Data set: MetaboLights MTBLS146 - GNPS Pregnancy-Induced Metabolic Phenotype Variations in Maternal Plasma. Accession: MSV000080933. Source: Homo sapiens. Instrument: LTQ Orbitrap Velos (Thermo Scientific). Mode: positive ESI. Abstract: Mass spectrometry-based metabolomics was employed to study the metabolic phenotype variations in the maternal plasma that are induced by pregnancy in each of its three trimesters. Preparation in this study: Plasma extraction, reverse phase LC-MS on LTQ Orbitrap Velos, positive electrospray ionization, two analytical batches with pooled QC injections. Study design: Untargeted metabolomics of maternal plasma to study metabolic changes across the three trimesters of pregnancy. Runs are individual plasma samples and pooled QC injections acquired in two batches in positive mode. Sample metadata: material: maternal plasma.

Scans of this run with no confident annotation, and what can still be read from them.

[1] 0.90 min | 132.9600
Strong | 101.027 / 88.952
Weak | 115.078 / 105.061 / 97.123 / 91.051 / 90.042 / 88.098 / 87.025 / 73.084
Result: Reads as inorganic or metal-containing ion. This scan alone may not settle the call.

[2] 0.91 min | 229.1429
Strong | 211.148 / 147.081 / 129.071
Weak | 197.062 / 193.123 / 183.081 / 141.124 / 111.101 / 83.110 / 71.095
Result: Ion formula probably C12H21O4+. This scan alone may not settle the call. Some main peaks are unassigned, so the spectrum may be mixed.

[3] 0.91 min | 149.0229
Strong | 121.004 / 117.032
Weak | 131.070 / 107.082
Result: Ion formula probably C8H5O3+. This scan alone may not settle the call. Some main peaks are unassigned, so the spectrum may be mixed.

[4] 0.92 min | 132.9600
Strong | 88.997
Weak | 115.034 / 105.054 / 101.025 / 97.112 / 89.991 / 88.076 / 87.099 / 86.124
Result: Reads as inorganic or metal-containing ion. This scan alone may not settle the call.

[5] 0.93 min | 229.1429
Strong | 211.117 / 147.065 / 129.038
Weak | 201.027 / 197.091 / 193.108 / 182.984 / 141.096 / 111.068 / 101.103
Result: Ion formula probably C12H21O4+. This scan alone may not settle the call. Some main peaks are unassigned, so the spectrum may be mixed.

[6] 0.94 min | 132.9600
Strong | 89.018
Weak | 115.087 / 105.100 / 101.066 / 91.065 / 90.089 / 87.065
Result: Reads as inorganic or metal-containing ion. This scan alone may not settle the call.

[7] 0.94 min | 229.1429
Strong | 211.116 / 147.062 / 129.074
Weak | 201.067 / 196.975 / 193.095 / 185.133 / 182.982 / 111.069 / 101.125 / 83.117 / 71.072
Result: Ion formula probably C12H21O4+. This scan alone may not settle the call. Some main peaks are unassigned, so the spectrum may be mixed.

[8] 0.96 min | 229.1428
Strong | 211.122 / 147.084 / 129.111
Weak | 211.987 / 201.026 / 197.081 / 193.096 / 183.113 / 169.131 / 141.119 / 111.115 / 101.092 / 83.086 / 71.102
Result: Ion formula probably C12H21O4+. This scan alone may not settle the call. Some main peaks are unassigned, so the spectrum may be mixed.

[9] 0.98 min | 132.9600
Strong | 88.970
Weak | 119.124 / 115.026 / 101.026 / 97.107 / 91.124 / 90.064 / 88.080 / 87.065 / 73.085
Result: Reads as inorganic or metal-containing ion. This scan alone may not settle the call.

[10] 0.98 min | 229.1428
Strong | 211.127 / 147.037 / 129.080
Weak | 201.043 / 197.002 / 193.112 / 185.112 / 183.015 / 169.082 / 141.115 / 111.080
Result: Ion formula probably C12H21O4+. This scan alone may not settle the call. Some main peaks are unassigned, so the spectrum may be mixed.

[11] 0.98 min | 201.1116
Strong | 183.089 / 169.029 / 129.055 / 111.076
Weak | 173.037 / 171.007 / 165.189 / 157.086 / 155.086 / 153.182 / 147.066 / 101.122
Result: Ion formula probably C10H17O4+. This scan alone may not settle the call. Some main peaks are unassigned, so the spectrum may be mixed.

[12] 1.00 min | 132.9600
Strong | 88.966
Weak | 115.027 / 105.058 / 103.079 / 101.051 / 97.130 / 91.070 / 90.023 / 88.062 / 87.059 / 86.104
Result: Reads as inorganic or metal-containing ion. This scan alone may not settle the call.

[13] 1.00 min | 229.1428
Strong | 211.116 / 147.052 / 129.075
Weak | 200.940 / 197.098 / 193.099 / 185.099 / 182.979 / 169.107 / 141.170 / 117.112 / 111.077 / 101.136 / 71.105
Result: The ion is C12H21O4+. This scan alone may not settle the call. Some main peaks are unassigned, so the spectrum may be mixed.

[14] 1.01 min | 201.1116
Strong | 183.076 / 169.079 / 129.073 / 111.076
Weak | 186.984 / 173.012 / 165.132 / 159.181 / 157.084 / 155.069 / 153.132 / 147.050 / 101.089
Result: Ion formula probably C10H17O4+. This scan alone may not settle the call. Some main peaks are unassigned, so the spectrum may be mixed.

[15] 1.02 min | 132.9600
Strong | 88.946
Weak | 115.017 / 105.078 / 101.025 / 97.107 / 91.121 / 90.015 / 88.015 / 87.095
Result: Reads as inorganic or metal-containing ion. This scan alone may not settle the call.
